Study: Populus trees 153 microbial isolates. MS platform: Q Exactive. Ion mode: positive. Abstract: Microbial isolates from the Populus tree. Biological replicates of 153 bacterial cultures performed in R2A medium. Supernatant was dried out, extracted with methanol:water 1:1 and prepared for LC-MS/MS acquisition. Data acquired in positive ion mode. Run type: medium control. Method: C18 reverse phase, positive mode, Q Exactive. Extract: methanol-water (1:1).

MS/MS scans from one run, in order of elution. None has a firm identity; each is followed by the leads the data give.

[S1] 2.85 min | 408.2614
110.071  19 C5H8N3+
120.081  78
129.102  21
130.086  14 C6H12NO2+
132.102  65 C6H14NO2+
136.076  19 C8H10NO+
147.077  19 C5H11N2O3+
147.113  18 C6H15N2O2+
199.181  79 C11H23N2O+
215.139  37 C10H19N2O3+
216.077  14 C11H10N3O2+
227.176  19 C12H23N2O2+
231.113  66 C13H15N2O2+
233.165  17 C14H21N2O+
234.124  100 C12H16N3O2+
243.134  15 C11H19N2O4+
249.124  61 C13H17N2O3+
249.171  100 C13H21N4O+
277.119  22 C14H17N2O4+
277.166  40 C14H21N4O2+
295.178  33 C16H25NO4+•
408.261  19 C20H34N5O4+ precursor
Call: Likely formula C20H33N5O4 ([M+H]+, ion C20H34N5O4+). This scan alone may not settle the call. Estimated probability 0.79.

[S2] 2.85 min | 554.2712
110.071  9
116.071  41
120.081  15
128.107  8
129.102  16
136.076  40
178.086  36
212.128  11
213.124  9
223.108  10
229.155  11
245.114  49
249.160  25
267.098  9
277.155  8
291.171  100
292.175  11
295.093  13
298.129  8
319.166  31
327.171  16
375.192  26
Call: Fragments with one fitting formula: 136.076 C8H10NO+, 128.107 C7H14NO+, 116.071 C5H10NO2+, 110.071 C5H8N3+. Candidate ion formulas, none certain: C26H40N3O10+ (score 0.38, explains 100%).

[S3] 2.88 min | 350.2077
120.081  68
121.084  3
132.102  4
157.134  2
191.118  100 C11H15N2O+
192.121  7
219.113  15 C12H15N2O2+
220.117  1
279.171  9 C15H23N2O3+ (C3H5NO lost)
Call: [M+H]+ of C18H27N3O4; a weak lead is Ala-Phe-Leu, CC(C)CC(NC(=O)C(Cc1ccccc1)NC(=O)C(C)N)C(=O)O or something close to it. Estimated probability 0.51.
Structure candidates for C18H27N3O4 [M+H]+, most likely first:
- Ala-Phe-Leu, CC(C)CC(NC(=O)C(Cc1ccccc1)NC(=O)C(C)N)C(=O)O: 0.11
- Ala-Phe-Ile, CCC(C)C(NC(=O)C(Cc1ccccc1)NC(=O)C(C)N)C(=O)O: 0.06
- none of these: 0.83

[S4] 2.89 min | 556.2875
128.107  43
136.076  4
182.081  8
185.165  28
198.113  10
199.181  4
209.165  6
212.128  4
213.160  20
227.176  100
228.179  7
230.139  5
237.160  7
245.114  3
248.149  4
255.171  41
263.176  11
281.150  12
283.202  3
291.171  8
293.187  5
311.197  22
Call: Fragments with one fitting formula: 128.107 C7H14NO+. Candidate ion formulas, none certain: C27H46N3O5S2+ (score 0.09, explains 96%).

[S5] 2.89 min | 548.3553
103.039  35 C4H7O3+
103.075  3 C5H11O2+
110.071  3 C5H8N3+
112.087  3 C5H10N3+
129.102  5
133.086  7
147.066  5 C6H11O4+
175.119  5 C6H15N4O2+
189.076  3 C8H13O5+
199.181  7 C11H23N2O+
227.176  5 C12H23N2O2+
229.155  7 C11H21N2O3+
235.118  3
247.129  5 C10H19N2O5+
253.166  4 C12H21N4O2+
302.160  3
305.161  13 C15H21N4O3+
366.251  4 C18H32N5O3+
383.277  8 C18H35N6O3+
401.288  31 C18H37N6O4+
402.291  5
548.356  100 C27H46N7O5+ precursor
Call: Likely formula C27H45N7O5 ([M+H]+, ion C27H46N7O5+). Estimated probability 0.71.

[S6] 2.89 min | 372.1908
116.071  4 C5H10NO2+
120.081  13
128.071  14 C6H10NO2+
129.102  7
132.081  17 C9H10N+
132.102  4 C6H14NO2+
162.092  5 C10H12NO+
178.086  18 C10H12NO2+
198.053  9
201.139  61 C13H17N2+
208.134  6 C12H18NO2+
213.124  4 C10H17N2O3+
229.134  29 C14H17N2O+
230.138  4
241.095  5
257.129  33 C15H17N2O2+
259.106  67
260.109  5
275.139  17 C15H19N2O3+ (C5H7NO lost)
336.144  8
337.148  4
372.190  100 C20H26N3O4+ precursor
Call: Likely formula C20H25N3O4 ([M+H]+, ion C20H26N3O4+). Likely class: Carboxylic acids and derivatives. This scan alone may not settle the call. Estimated probability 0.81.

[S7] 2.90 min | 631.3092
112.076  2
112.087  2
140.082  3
199.119  4
215.118  7 C13H15N2O+
243.113  10 C14H15N2O2+
261.172  3
283.156  2
346.188  3
364.198  5 C17H26N5O4+
408.192  7 C23H26N3O4+
452.230  2
469.257  7 C24H33N6O4+
476.230  7 C25H34NO8+
484.241  2
493.256  4
494.237  2
511.267  100
512.270  18
595.288  6 C30H39N6O7+ (2 H2O lost)
613.299  1
631.310  27 C30H43N6O9+ precursor
Call: Tentative composition C30H43N6O9+. Estimated probability 0.67.

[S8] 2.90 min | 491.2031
120.081  17
136.076  46 C8H10NO+
160.076  9 C10H10NO+
162.092  23 C10H12NO+
166.087  7 C9H12NO2+
178.087  100 C10H12NO2+
179.090  6
208.097  5 C11H14NO3+
213.124  7 C10H17N2O3+
217.134  7 C13H17N2O+
227.103  9 C10H15N2O4+
229.155  50 C11H21N2O3+
245.129  6 C14H17N2O2+
263.139  12 C14H19N2O3+
283.145  6 C17H19N2O2+
325.155  10 C19H21N2O3+
329.150  18 C18H21N2O4+
344.182  10
353.150  6 C20H21N2O4+
371.161  41 C20H23N2O5+
372.164  6
407.161  22 C23H23N2O5+ (CH8O4 lost)
Call: Likely formula C24H30N2O9 ([M+H]+, ion C24H31N2O9+). Estimated probability 0.88.

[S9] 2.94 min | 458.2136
120.081  12
129.102  10
136.076  18 C8H10NO+
156.066  10 C7H10NO3+
166.087  11 C9H12NO2+
169.134  51 C9H17N2O+
197.129  40 C10H17N2O2+
200.056  15 C8H10NO5+
212.092  10 C10H14NO4+
229.155  13 C11H21N2O3+
249.124  9 C13H17N2O3+
249.160  12 C14H21N2O2+
251.140  17 C13H19N2O3+
263.139  35 C14H19N2O3+
269.150  100 C13H21N2O4+
295.130  21 C14H19N2O5+
299.124  9 C13H19N2O6+
300.205  9
313.140  66 C14H21N2O6+
325.176  33 C16H25N2O5+
360.192  75 C19H26N3O4+ (CH6O5 lost)
413.288  15
Call: Likely formula C20H31N3O9 ([M+H]+, ion C20H32N3O9+). Estimated probability 0.72.

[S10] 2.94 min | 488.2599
112.076  52 C6H10NO+
116.071  59 C5H10NO2+
120.081  32
129.102  87
136.076  28 C8H10NO+
183.149  46 C10H19N2O+
211.144  80 C11H19N2O2+
212.092  31 C10H14NO4+
225.124  70 C11H17N2O3+
225.160  100 C12H21N2O2+
229.155  65 C11H21N2O3+
232.119  45 C10H18NO5+
243.134  35 C11H19N2O4+
245.114  91 C10H17N2O5+
253.155  66 C13H21N2O3+
309.181  61 C16H25N2O4+
337.177  60 C17H25N2O5+
356.219  32 C17H30N3O5+
368.159  49 C17H24N2O7+•
408.261  29
426.271  64
452.240  46 C22H34N3O7+ (2 H2O lost)
Call: Likely formula C22H37N3O9 ([M+H]+, ion C22H38N3O9+). Estimated probability 0.80.

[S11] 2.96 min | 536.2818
128.107  55 C7H14NO+
129.102  9
132.102  11 C6H14NO2+
148.061  10 C5H10NO4+
199.181  26 C11H23N2O+
212.128  16 C11H18NO3+
215.139  7 C10H19N2O3+
223.181  13 C13H23N2O+
227.176  22 C12H23N2O2+
239.139  10 C12H19N2O3+
241.191  100 C13H25N2O2+
242.195  9
243.134  10 C11H19N2O4+
251.176  17 C14H23N2O2+
257.150  12 C12H21N2O4+
261.145  27 C11H21N2O5+
269.186  37 C14H25N2O3+
277.192  10 C16H25N2O2+
303.156  8 C13H23N2O6+
325.213  16 C17H29N2O4+
416.240  9 C19H34N3O7+
452.240  8 C22H34N3O7+ (CH8O4 lost)
Call: Tentative composition C23H42N3O11+. This scan alone may not settle the call. Estimated probability 0.67.

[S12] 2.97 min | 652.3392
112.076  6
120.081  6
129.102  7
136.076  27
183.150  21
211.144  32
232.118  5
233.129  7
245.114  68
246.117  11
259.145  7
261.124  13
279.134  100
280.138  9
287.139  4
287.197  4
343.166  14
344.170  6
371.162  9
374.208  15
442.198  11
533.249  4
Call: Fragments with one fitting formula: 136.076 C8H10NO+, 112.076 C6H10NO+.

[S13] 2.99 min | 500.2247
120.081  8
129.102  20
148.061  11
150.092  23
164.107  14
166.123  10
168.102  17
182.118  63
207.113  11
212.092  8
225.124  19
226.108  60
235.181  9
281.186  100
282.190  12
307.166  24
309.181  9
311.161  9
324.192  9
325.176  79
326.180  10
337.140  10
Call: Fragments with one fitting formula: 168.102 C9H14NO2+, 166.123 C10H16NO+, 164.107 C10H14NO+, 150.092 C9H12NO+, 148.061 C5H10NO4+. Candidate ion formulas, none certain: C22H34N3O10+ (score 0.15, explains 93%).

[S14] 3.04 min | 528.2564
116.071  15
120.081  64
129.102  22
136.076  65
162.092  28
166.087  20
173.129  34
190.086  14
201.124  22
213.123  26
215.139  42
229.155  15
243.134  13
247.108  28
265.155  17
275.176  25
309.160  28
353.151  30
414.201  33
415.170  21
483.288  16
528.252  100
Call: Fragments with one fitting formula: 173.129 C8H17N2O2+, 166.087 C9H12NO2+, 136.076 C8H10NO+, 116.071 C5H10NO2+.

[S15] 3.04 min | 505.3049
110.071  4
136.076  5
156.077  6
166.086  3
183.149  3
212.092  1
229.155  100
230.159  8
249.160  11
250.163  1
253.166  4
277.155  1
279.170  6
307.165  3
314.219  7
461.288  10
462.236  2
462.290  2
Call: Fragments with one fitting formula: 156.077 C6H10N3O2+, 136.076 C8H10NO+.
